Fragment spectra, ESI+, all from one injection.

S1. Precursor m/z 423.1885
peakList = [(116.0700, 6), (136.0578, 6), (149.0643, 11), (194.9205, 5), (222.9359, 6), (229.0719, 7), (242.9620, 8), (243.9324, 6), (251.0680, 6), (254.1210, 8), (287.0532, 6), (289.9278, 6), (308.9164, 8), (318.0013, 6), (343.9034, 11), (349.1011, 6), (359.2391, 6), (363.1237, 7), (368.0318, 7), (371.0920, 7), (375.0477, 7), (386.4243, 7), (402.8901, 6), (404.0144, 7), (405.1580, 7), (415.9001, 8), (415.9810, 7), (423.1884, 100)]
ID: The ion is C22H28N2NaO5+. Another ion of the same compound would help confirm this. Elutes at 168 s.

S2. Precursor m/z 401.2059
peakList = [(115.9608, 3), (121.0655, 3, "C8H9O+"), (122.0260, 3), (123.0451, 8, "C7H7O2+"), (149.0605, 3, "C9H9O2+"), (165.0545, 9, "C9H9O3+"), (176.9293, 3), (215.0208, 4), (220.1337, 14, "C13H18NO2+"), (221.1427, 3), (236.1302, 24), (237.1248, 3, "C12H17N2O3+"), (237.1623, 21, "C18H21+"), (244.9797, 2), (248.9363, 4), (250.9763, 3), (253.1542, 19, "C13H21N2O3+"), (258.0312, 3), (272.2801, 3), (297.9713, 2), (306.7717, 3), (363.0237, 3), (365.3463, 3), (380.8334, 3), (382.9813, 2), (399.1368, 3), (399.3116, 13), (401.2067, 100, "C22H29N2O5+ precursor")]
ID: C22H29N2O5+; most likely C22H28N2O5 as [M+H]+. No structure assigned. This scan alone may not settle the call. Estimated probability 0.83. Elutes at 168 s.
Possible structures for C22H28N2O5 [M+H]+ (probability): O=C(CCc1ccc(O)cc1)NCCCCNC(=O)CCc1ccc(O)c(O)c1 (in silico) (0.18) | none of these (0.82)

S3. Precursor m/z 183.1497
peakList = [(97.9669, 6), (105.0376, 6), (109.1046, 9), (111.0850, 9), (125.0209, 6), (131.9748, 5), (156.1395, 100, "C9H18NO+ loss of HCN"), (157.0183, 6), (157.1406, 7), (159.9678, 36), (160.0578, 7), (161.1030, 14), (167.0585, 5), (171.0193, 6), (179.1102, 8), (183.1503, 59, "C10H19N2O+ precursor")]
ID: C10H19N2O+; most likely C10H18N2O as [M+H]+. No structure assigned. This scan alone may not settle the call. Estimated probability 0.86. Elutes at 183 s.

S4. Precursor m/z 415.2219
peakList = [(122.0348, 4), (137.0605, 24, "C8H9O2+"), (159.0373, 5), (163.0841, 5), (179.0710, 16, "C10H11O3+"), (180.0997, 4), (189.1655, 4), (220.1322, 29, "C13H18NO2+"), (221.1355, 9), (235.0268, 5), (237.1588, 29, "C13H21N2O2+"), (238.1654, 6, "C10H24NO5+"), (250.1088, 5, "C13H16NO4+"), (250.1447, 23, "C14H20NO3+"), (251.1408, 6, "C13H19N2O3+"), (264.0678, 4), (267.1702, 25, "C14H23N2O3+"), (290.9136, 4), (316.8867, 6), (331.2145, 5), (337.2154, 4), (371.4530, 5), (372.8999, 4), (380.0494, 5), (382.8425, 4), (391.1656, 4), (406.9811, 5), (415.2213, 100, "C23H31N2O5+ precursor")]
ID: C23H31N2O5+; most likely C23H30N2O5 as [M+H]+. No structure assigned. Likely class: Phenols. This scan alone may not settle the call. Estimated probability 0.87. Elutes at 185 s.
Possible structures for C23H30N2O5 [M+H]+ (probability): COc1cc(CCC(=O)NCCCCNC(=O)CCc2ccc(O)cc2)ccc1O (in silico) (0.16) | none of these (0.84)

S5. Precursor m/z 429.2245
peakList = [(113.0066, 7), (124.0770, 8, "C7H10NO+"), (124.1105, 5), (139.0267, 6), (139.0616, 100, "C5H7N4O+"), (140.0564, 12), (148.0433, 5), (150.0621, 8), (159.0954, 5), (175.1144, 5), (180.1009, 39), (200.0171, 6), (227.0131, 7), (257.1907, 8), (262.9497, 7), (286.1268, 16), (291.0366, 6), (303.1045, 6), (303.1312, 8), (303.1753, 66, "C11H23N6O4+"), (304.1405, 13, "C14H18N5O3+"), (304.1728, 17), (307.9505, 6), (314.1979, 6, "C17H24N5O+"), (318.1694, 5), (333.9486, 6), (357.0795, 6), (408.4700, 7)]
ID: Tentative composition C21H29N6O4+. This scan alone may not settle the call. Estimated probability 0.75. Elutes at 185 s.

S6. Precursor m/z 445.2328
peakList = [(89.1052, 3), (98.0571, 3), (102.0220, 2), (132.0428, 3), (137.0597, 42, "C8H9O2+"), (138.0656, 4), (169.0533, 3), (179.0683, 6), (204.1462, 2), (231.1948, 3, "C13H27O3+"), (250.1439, 49, "C14H20NO3+"), (251.1487, 8), (252.1511, 3), (264.9543, 3), (267.1712, 52, "C14H23N2O3+"), (268.1732, 6), (269.1762, 3), (270.9910, 3), (291.8206, 3), (311.1257, 3), (337.0691, 3), (337.1041, 3), (349.6803, 2), (356.3985, 3), (376.9739, 3), (416.7112, 3), (437.5207, 2), (445.2297, 100, "C24H33N2O6+ precursor")]
ID: Tentatively JBIR-94, COc1cc(CCC(=O)NCCCCNC(=O)CCc2ccc(O)c(OC)c2)ccc1O (C24H32N2O6, [M+H]+). Likely class: Phenols. Estimated probability 0.51. Elutes at 188 s.
Possible structures for C24H32N2O6 [M+H]+ (probability): JBIR-94, COc1cc(CCC(=O)NCCCCNC(=O)CCc2ccc(O)c(OC)c2)ccc1O (0.51) | none of these (0.49)

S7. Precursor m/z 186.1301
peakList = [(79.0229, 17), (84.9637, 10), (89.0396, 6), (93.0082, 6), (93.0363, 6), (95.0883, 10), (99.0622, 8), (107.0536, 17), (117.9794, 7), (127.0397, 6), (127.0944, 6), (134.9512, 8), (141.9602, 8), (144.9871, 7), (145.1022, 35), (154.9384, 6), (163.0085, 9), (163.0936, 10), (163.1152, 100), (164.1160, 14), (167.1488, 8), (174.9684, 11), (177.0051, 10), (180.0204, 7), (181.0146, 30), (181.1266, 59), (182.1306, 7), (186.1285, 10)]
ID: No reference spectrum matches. Formula: undetermined. By mass alone: 145.1022 C11H13+, 89.0396 C7H5+. Elutes at 227 s.

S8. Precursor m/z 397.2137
peakList = [(130.9992, 4), (133.9690, 8), (136.9181, 4), (177.0158, 4), (193.9174, 4), (199.1048, 10), (211.1024, 5), (230.0727, 4), (242.0990, 4), (247.8942, 6), (251.1269, 5, "C14H19O4+"), (257.1024, 5), (272.1276, 100, "C16H18NO3+"), (273.1247, 8, "C15H17N2O3+"), (295.1983, 5), (299.1422, 4, "C22H19O+ loss of CH10N2O3"), (301.8858, 7), (309.0470, 5), (337.1053, 9), (338.1869, 7), (339.2262, 4), (343.9645, 4), (344.1068, 7), (354.7956, 5), (375.9974, 6), (386.9931, 4), (395.1952, 4), (395.2237, 11)]
ID: Tentative composition C23H29N2O4+. Estimated probability 0.66. Elutes at 233 s.

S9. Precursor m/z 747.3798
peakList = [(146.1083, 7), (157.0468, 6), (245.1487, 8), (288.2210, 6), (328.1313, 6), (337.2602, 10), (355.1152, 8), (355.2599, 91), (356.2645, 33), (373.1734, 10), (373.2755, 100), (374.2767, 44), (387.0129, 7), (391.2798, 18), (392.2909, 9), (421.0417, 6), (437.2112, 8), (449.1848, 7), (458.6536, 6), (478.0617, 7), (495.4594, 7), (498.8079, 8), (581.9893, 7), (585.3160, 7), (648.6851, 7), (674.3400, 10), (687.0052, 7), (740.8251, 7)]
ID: Tentative composition C36H59O16+. This scan alone may not settle the call. Elutes at 234 s.

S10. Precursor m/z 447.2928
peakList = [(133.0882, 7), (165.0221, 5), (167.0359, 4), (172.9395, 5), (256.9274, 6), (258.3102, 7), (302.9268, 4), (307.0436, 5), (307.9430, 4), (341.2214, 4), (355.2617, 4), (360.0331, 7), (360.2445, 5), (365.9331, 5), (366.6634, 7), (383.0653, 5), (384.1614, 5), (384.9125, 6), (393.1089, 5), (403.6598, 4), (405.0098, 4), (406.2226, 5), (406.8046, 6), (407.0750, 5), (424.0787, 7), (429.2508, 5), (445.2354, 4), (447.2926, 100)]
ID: Tentative composition C21H44NaO8+. Another ion of the same compound would help confirm this. Elutes at 235 s.

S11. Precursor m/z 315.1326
peakList = [(95.0781, 10), (102.9895, 11), (118.0001, 7), (142.9552, 11), (149.0586, 100, "C9H9O2+"), (156.0719, 9), (159.1211, 9), (175.0882, 7), (182.0744, 6), (184.0961, 6, "C9H14NO3+"), (197.0156, 6), (203.0226, 9), (203.9726, 10), (211.0829, 6), (212.2002, 7), (216.1244, 9), (216.2346, 6), (227.1096, 7), (228.8189, 8), (237.0009, 6), (250.9479, 10), (287.1490, 11), (289.9395, 6), (292.9622, 6), (297.0983, 6), (305.1349, 6), (313.1504, 6), (313.3721, 8)]
ID: C17H19N2O4+; most likely C17H18N2O4 as [M+H]+. No structure assigned. This scan alone may not settle the call. Estimated probability 0.85. Elutes at 238 s.

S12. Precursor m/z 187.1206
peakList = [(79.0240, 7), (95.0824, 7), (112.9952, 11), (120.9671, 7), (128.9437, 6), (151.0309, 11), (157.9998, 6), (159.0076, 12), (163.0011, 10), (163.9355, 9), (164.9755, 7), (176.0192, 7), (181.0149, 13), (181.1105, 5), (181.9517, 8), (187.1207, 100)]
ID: The ion is C10H16N2Na+. Another ion of the same compound would help confirm this. Elutes at 247 s.

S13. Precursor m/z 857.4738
peakList = [(99.0436, 8, "C5H7O2+"), (147.0682, 28), (163.0511, 9), (219.2109, 24, "C16H27+"), (233.0767, 11), (237.2216, 16, "C16H29O+"), (239.0921, 42, "C12H15O5+"), (255.2349, 73), (256.2410, 24), (257.0911, 10), (273.2408, 21, "C16H33O3+"), (276.1256, 11), (293.1242, 100, "C12H21O8+"), (294.1278, 14), (300.8640, 9), (343.1921, 10, "C21H27O4+"), (403.1690, 17, "C29H23O2+"), (419.3038, 15, "C22H43O7+"), (541.5513, 10), (571.1791, 10), (572.0118, 9), (604.7937, 13), (623.0186, 12), (674.2349, 12), (714.8055, 9), (752.1304, 9), (854.4037, 11), (855.6781, 9)]
ID: C40H73O19+; most likely C40H72O19 as [M+H]+. No structure assigned. Estimated probability 0.82. Elutes at 249 s.
Possible structures for C40H72O19 [M+H]+ (probability): Operculinic acid C, CCCCCC(CCCCCCCCCC(=O)O)OC1OC(C)C(O)C(O)C1OC1OC(C)C(OC2OC(C)C(OC3OC(C)C(O)C(O)C3O)C(O)C2O)C(O)C1O (0.31) | CCCCCC(CCCCCCCCCC(=O)O)OC1OC(C)C(O)C(O)C1OC1OC(C)C(O)C(O)C1OC1OC(C)C(OC2OC(C)C(O)C(O)C2O)C(O)C1O (0.13) | CCCCCC(CCCCCCCCCC(=O)OC)OC1OCC(O)C(O)C1OC1OC(C)C(OC2OC(C)C(OC3OC(C)C(O)C(O)C3O)C(O)C2O)C(O)C1O (0.05) | CCCCCC(CCCCCCCCCC(=O)O)OC1OC(C)C(O)C(O)C1OC1OC(C)C(O)C(OC2OC(C)C(O)C(O)C2O)C1OC1OC(C)C(O)C(O)C1O (in silico) (0.03) | none of these (0.48)

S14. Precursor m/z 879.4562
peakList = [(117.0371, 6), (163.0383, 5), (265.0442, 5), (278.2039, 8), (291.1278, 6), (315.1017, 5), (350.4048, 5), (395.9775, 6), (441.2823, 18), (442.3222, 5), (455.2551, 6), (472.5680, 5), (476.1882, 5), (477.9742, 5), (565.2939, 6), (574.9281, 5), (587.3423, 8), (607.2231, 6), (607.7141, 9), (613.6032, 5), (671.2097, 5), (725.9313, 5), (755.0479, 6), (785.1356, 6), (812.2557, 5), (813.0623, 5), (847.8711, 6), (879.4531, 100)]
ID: Tentative composition C42H71O19+. This scan alone may not settle the call. Elutes at 249 s.

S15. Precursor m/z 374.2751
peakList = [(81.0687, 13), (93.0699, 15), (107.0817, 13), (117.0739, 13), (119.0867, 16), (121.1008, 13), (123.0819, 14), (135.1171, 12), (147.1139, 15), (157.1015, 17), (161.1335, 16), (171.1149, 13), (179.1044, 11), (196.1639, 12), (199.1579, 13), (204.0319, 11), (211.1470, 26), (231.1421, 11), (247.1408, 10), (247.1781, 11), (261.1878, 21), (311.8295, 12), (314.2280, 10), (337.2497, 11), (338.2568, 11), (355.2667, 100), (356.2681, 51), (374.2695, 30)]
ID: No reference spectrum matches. Formula: undetermined. By mass alone: 161.1335 C12H17+, 157.1015 C12H13+, 135.1171 C10H15+, 121.1008 C9H13+, 119.0867 C9H11+, 93.0699 C7H9+. Elutes at 252 s.

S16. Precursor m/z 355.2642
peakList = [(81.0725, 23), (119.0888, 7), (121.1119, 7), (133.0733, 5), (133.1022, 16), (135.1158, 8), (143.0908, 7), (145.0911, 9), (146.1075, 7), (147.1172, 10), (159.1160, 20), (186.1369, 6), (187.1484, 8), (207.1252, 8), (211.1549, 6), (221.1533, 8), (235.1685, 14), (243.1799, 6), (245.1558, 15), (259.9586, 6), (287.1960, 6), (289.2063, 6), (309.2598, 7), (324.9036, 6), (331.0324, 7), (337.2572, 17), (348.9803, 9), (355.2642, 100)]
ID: Tentative composition C24H35O2+. Elutes at 252 s.

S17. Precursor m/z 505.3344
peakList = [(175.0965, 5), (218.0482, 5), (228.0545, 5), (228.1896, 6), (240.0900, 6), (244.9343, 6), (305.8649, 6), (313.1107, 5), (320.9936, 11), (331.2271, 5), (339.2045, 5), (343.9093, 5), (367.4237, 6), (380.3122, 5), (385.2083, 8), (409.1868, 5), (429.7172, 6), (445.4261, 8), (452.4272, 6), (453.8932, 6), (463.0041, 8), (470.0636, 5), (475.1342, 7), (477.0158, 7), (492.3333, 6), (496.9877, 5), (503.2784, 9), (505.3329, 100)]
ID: The ion is C24H50NaO9+. Another ion of the same compound would help confirm this. Elutes at 254 s.

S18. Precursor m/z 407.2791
peakList = [(159.1198, 5), (169.1036, 9), (173.0939, 5), (185.1365, 5), (197.1296, 6), (199.1467, 6, "C15H19+"), (209.1176, 7, "C12H17O3+"), (213.1619, 25), (228.1496, 6), (231.1855, 6), (239.1831, 8), (243.1385, 20), (257.1680, 5), (285.1843, 5), (307.2035, 6, "C22H27O+"), (307.2456, 25, "C16H35O5+"), (308.2505, 6), (325.2572, 5), (335.2346, 14, "C24H31O+ loss of H8O4"), (353.2457, 100, "C24H33O2+ loss of 3 H2O"), (354.2520, 24), (371.2588, 43, "C24H35O3+ loss of 2 H2O"), (372.2613, 18), (387.0291, 7), (389.2655, 48), (390.2734, 10), (391.2647, 5), (407.2802, 22, "C24H39O5+ precursor")]
ID: The ion is C24H39O5+. This scan alone may not settle the call. Estimated probability 0.97. Elutes at 257 s.

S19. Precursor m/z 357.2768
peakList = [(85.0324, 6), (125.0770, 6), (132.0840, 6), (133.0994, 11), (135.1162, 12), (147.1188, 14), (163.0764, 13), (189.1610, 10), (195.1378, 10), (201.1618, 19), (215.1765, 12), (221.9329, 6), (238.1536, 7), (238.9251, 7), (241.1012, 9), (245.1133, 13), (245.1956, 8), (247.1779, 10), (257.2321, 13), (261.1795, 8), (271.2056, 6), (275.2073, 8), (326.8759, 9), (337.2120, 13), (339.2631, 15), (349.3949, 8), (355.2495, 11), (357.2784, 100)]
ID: The ion is C24H37O2+. This scan alone may not settle the call. Elutes at 263 s.

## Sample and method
Source: Homo sapiens
MS platform: impact
Preparation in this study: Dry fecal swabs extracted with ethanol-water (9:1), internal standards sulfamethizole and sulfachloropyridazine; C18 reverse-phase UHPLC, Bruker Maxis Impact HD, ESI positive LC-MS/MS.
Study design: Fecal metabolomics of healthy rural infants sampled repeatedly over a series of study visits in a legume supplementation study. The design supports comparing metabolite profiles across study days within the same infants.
Material: feces
Extract: ethanol-water (9:1)
Time: day 24
Method: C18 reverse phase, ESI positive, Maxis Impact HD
Clinical group: healthy
Study: Malawi Legume Study
